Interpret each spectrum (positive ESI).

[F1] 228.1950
strong (>30%): 97.0645 [C6H9O+] 95.0863 [C7H11+] 81.0711 67.0540 [C5H7+] 55.0545 [C4H7+]
medium (5-30%): 212.0914 112.0724 109.0999 [C8H13+] 79.0542 [C6H7+] 57.0689 [C4H9+]
Composition C13H26NO2+; not identified further.

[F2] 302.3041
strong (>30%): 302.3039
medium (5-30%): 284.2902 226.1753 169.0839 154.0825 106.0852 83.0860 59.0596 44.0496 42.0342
C18H40NO2+; most likely C18H39NO2 as [M+H]+. No structure assigned.

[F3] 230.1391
strong (>30%): 230.1398 [C12H16N5+ precursor]
medium (5-30%): 189.1131 [C10H13N4+] 149.0805 124.0873 [C6H10N3+] 107.0602 [C6H7N2+] 82.0651 [C5H8N+] 42.0343 [C2H4N+]
weak (<5%): 119.0855 [C9H11+] 66.0336 [C4H4N+] 44.0487 [C2H6N+]
Ion formula probably C12H16N5+.

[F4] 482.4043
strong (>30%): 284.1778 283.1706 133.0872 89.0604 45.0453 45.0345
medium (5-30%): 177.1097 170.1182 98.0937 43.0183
Ion formula probably C25H56NO7+. This spectrum alone may not be enough to confirm it.

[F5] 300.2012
strong (>30%): 89.0597 [C4H9O2+ (*CCOCCO)] 45.0337 [C2H5O+]
medium (5-30%): 254.2501 239.1479 [C10H23O6+ (*OCCOCCOCCOCCOCCO)] 238.1785 210.1821 177.1116 133.0854 [C6H13O3+ (*CCOCCOCCO)] 115.0552 72.0447
Likely Hexaethylene glycol, OCCOCCOCCOCCOCCOCCO (C12H26O7, [M+NH4]+).
Chance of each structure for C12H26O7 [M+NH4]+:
- Hexaethylene glycol, OCCOCCOCCOCCOCCOCCO 0.88
- none of these 0.12

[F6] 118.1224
strong (>30%): 118.1225 [C6H16NO+ precursor] 100.1128 [C6H14N+] 74.0968 [C4H12N+] 72.0814 [C4H10N+] 59.0730 58.0650 [C3H8N+] 45.0346 44.0502 [C2H6N+]
medium (5-30%): 85.0891 46.0660 [C2H8N+]
Likely N,N-Diethylethanolamine, CCN(CC)CCO (C6H15NO, [M+H]+).
Chance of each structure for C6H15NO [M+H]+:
- N,N-Diethylethanolamine, CCN(CC)CCO 0.80
- none of these 0.20

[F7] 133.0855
strong (>30%): 45.0343 [C2H5O+]
medium (5-30%): 118.0760 91.0528 79.0530 [C6H7+] 64.9272 62.9298 55.0175 [C3H3O+]
weak (<5%): 92.8765 45.0640
Tentatively Paraldehyde, CC1OC(C)OC(C)O1 (C6H12O3, [M+H]+).
Chance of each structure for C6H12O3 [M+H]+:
- Paraldehyde, CC1OC(C)OC(C)O1 0.57
- none of these 0.43

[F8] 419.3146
strong (>30%): 85.1017 [C6H13+] 71.0850 [C5H11+] 57.0698 [C4H9+] 45.0449
medium (5-30%): 149.0206 86.1052 83.0840 59.0596 45.0340 [C2H5O+] 43.0544 [C3H7+]
Ion formula probably C26H43O4+. This spectrum alone may not be enough to confirm it.

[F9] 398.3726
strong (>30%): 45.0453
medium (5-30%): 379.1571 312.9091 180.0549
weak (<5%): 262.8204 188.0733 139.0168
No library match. Tentative formulas, best first: C23H48N3O2+, score 0.44.

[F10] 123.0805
strong (>30%): 123.0804 [C8H11O+ precursor] 67.0555
medium (5-30%): 108.0528 105.0699 [C8H9+] 96.0450 81.0696 [C6H9+] 79.0537 [C6H7+] 55.0536 [C4H7+]
weak (<5%): 80.0490 67.0772
Composition C8H11O+; not identified further.
Chance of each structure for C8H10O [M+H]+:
- octa-2,4,7-trienal, C=CCC=CC=CC=O 0.16
- 5-methyl-6-methylidenecyclohexa-1,3-dien-1-ol, C=C1C(O)=CC=CC1C 0.04
- spiro[3.4]oct-7-en-3-one, O=C1CCC12C=CCC2 0.04
- none of these 0.76

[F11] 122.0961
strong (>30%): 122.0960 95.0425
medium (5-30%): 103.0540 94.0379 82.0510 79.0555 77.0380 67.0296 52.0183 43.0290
Ion formula probably C8H12N+. This spectrum alone may not be enough to confirm it.

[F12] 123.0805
strong (>30%): 123.0808 [C8H11O+ precursor] 81.0695 [C6H9+] 67.0554 43.0181 [C2H3O+]
medium (5-30%): 79.0523 77.0385 [C6H5+] 69.0689 [C5H9+] 55.0549 [C4H7+] 54.0328 42.0347
Ion formula probably C8H11O+.
Chance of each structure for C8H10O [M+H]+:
- spiro[bicyclo[2.2.1]hept-2-ene-7,2'-oxirane], C1=CC2CCC1C21CO1 0.05
- 4-methylbicyclo[3.2.0]hept-3-en-6-one, CC1=CCC2CC(=O)C12 0.04
- spiro[bicyclo[3.2.0]hept-2-ene-6,2'-oxirane], C1=CC2CC3(CO3)C2C1 0.03
- none of these 0.88

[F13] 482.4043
strong (>30%): 283.1727 [C12H27O7+] 177.1093 133.0874 89.0601 45.0453 45.0345 [C2H5O+]
medium (5-30%): 429.4095 226.1817 113.1302 90.0633
Ion formula probably C25H56NO7+. This spectrum alone may not be enough to confirm it.

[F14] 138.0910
strong (>30%): 138.0911 [C8H12NO+ precursor] 121.0890 [C8H11N+•]
medium (5-30%): 108.0809 [C7H10N+] 95.0722 41.0398
weak (<5%): 93.0697 [C7H9+] 80.0624 79.0559 67.0523 66.0321
C8H12NO+; most likely C8H11NO as [M+H]+. No structure assigned.
Chance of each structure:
- 2,4,6-Trimethylpyridine 1-oxide, Cc1cc(C)[n+]([O-])c(C)c1 as [M+H]+ 0.25
- 1-hydroxy-2,4,5-trimethylpyridin-1-ium, Cc1cc(C)[n+](O)cc1C as [M]+ 0.13
- 1-hydroxy-2,3,6-trimethylpyridin-1-ium, Cc1ccc(C)[n+](O)c1C as [M]+ 0.09
- 1-hydroxy-2,3,4-trimethylpyridin-1-ium, Cc1cc[n+](O)c(C)c1C as [M]+ 0.07
- 2,3,5-trimethyl-1-oxidopyridin-1-ium, Cc1cc(C)c(C)[n+]([O-])c1 as [M+H]+ 0.04
- none of these 0.42

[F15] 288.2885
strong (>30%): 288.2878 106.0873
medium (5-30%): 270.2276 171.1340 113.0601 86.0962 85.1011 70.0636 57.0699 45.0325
Composition C17H38NO2+; not identified further.

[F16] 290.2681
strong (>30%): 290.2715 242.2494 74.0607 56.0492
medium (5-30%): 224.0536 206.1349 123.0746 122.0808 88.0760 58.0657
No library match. Formula: undetermined. Small ions: 122.0808 C4H12NO3+, 88.0760 C4H10NO+, 74.0607 C3H8NO+, 58.0657 C3H8N+, 56.0492 C3H6N+.

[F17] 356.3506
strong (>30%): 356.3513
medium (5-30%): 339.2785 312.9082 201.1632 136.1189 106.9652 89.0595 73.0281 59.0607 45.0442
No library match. Formula: undetermined. Small ions: 89.0595 C4H9O2+, 73.0281 C3H5O2+, 59.0607 C2H7N2+. Commonly read as 89.0595 (polyethylene glycol unit), though other structures fit.

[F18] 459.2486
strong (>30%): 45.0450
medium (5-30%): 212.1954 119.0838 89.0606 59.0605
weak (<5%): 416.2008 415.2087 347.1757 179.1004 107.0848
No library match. Formula: undetermined. Small ions: 89.0606 C4H9O2+, 59.0605 C2H7N2+.

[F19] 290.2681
strong (>30%): 290.2691 [C16H36NO3+ precursor] 242.2467 [C15H32NO+] 122.0821 [C4H12NO3+] 56.0497 [C3H6N+]
medium (5-30%): 248.1456 189.1145 170.1096 104.0683 100.1109 [C6H14N+] 74.0603 [C3H8NO+]
C16H36NO3+; most likely C16H35NO3 as [M+H]+. No structure assigned.

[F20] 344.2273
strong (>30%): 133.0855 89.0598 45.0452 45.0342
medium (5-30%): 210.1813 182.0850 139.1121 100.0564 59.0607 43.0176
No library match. Formula: undetermined. Small ions: 139.1121 C9H15O+, 89.0598 C4H9O2+, 59.0607 C2H7N2+, 45.0342 C2H5O+, 43.0176 C2H3O+. Commonly read as 89.0598 (polyethylene glycol unit), though other structures fit.

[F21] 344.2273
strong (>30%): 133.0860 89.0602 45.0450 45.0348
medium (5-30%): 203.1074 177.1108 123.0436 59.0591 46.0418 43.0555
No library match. Formula: undetermined. Small ions: 89.0602 C4H9O2+. Commonly read as 89.0602 (polyethylene glycol unit), though other structures fit.

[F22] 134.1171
strong (>30%): 86.0961 [C5H12N+] 64.9276
medium (5-30%): 105.9563 72.0820 58.0643 [C3H8N+]
weak (<5%): 134.1200 74.0611 64.9582
Ion formula probably C6H16NO2+. This spectrum alone may not be enough to confirm it.

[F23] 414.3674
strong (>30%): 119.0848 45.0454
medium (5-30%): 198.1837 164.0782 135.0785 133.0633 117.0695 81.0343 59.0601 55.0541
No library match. Tentative formulas, best first: C23H48N3O3+, score 0.29. Small ions: 119.0848 C9H11+, 117.0695 C9H9+, 81.0343 C5H5O+, 59.0601 C2H7N2+, 55.0541 C4H7+.

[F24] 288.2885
strong (>30%): 288.2882 [C17H38NO2+ precursor] 106.0860 [C4H12NO2+]
medium (5-30%): 197.1672 111.0822 99.0406 88.0753 [C4H10NO+] 71.0844 [C5H11+] 57.0695 [C4H9+] 43.0544 [C3H7+] 43.0180 [C2H3O+]
Composition C17H38NO2+; not identified further.
Chance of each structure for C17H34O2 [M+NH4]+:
- Methyl hexadecanoate, CCCCCCCCCCCCCCCC(=O)OC 0.22
- FA 17:0, CCCCCCCCCCCCCCCCC(=O)O 0.10
- none of these 0.68

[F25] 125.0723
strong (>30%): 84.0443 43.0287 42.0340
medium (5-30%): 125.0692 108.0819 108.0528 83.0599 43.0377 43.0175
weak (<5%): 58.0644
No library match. Formula: undetermined. Small ions: 84.0443 C4H6NO+, 83.0599 C4H7N2+, 43.0175 C2H3O+, 42.0340 C2H4N+. Commonly read as 84.0443 (glutamate or glutamine fragment), though other structures fit.

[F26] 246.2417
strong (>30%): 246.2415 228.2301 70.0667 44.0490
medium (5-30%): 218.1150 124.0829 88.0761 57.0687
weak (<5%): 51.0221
Ion formula probably C14H32NO2+. This spectrum alone may not be enough to confirm it.

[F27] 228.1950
strong (>30%): 109.1016 [C8H13+] 105.0714 99.0816 97.1013 [C7H13+] 95.0842 81.0691 [C6H9+] 67.0545 [C5H7+] 43.0544 [C3H7+]
medium (5-30%): 79.0554 55.0539 [C4H7+]
Ion formula probably C13H26NO2+. This spectrum alone may not be enough to confirm it.

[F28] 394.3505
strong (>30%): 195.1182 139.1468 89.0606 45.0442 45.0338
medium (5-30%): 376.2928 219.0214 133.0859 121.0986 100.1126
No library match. Formula: undetermined. Small ions: 139.1468 C10H19+, 100.1126 C6H14N+, 89.0606 C4H9O2+, 45.0338 C2H5O+. Commonly read as 89.0606 (polyethylene glycol unit), though other structures fit.

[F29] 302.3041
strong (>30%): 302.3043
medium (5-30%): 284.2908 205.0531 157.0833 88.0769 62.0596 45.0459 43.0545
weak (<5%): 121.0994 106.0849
Ion formula probably C18H40NO2+. This spectrum alone may not be enough to confirm it.

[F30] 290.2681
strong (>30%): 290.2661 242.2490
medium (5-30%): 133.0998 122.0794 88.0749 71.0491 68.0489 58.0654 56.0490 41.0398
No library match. Tentative formulas, best first: C16H36NO3+, score 0.83. Under C16H36NO3+: peaks explained: 242.2490 C15H32NO+, 88.0749 C4H10NO+, 71.0491 C4H7O+, 68.0489 C4H6N+, 58.0654 C3H8N+, 56.0490 C3H6N+.

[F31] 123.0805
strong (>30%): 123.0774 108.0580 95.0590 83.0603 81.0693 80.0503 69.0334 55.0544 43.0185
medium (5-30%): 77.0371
Ion formula probably C8H11O+.

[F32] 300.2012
strong (>30%): 133.0847 [C6H13O3+ (*CCOCCOCCO)] 89.0594 [C4H9O2+ (*CCOCCO)] 45.0342 [C2H5O+]
medium (5-30%): 283.1699 210.1784 201.1109 [C10H17O4+] 195.1168 111.0417 109.1003 [C8H13+] 95.0842
Likely Hexaethylene glycol, OCCOCCOCCOCCOCCOCCO (C12H26O7, [M+NH4]+).
Chance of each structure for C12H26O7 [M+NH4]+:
- Hexaethylene glycol, OCCOCCOCCOCCOCCOCCO 0.88
- none of these 0.12

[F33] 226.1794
strong (>30%): 226.1778 [C13H24NO2+ precursor] 137.0942 97.1016 [C7H13+] 95.0861 [C7H11+] 93.0692 [C7H9+] 83.0602 81.0710 69.0689 [C5H9+] 67.0540 [C5H7+] 55.0541 [C4H7+]
C13H24NO2+; most likely C13H23NO2 as [M+H]+. No structure assigned.

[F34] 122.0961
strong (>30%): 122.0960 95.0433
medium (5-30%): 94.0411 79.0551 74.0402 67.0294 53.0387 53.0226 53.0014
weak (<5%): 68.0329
Composition C8H12N+; not identified further.

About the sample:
Source: Homo sapiens
MS platform: 6545 Q-TOF LC/MS
Data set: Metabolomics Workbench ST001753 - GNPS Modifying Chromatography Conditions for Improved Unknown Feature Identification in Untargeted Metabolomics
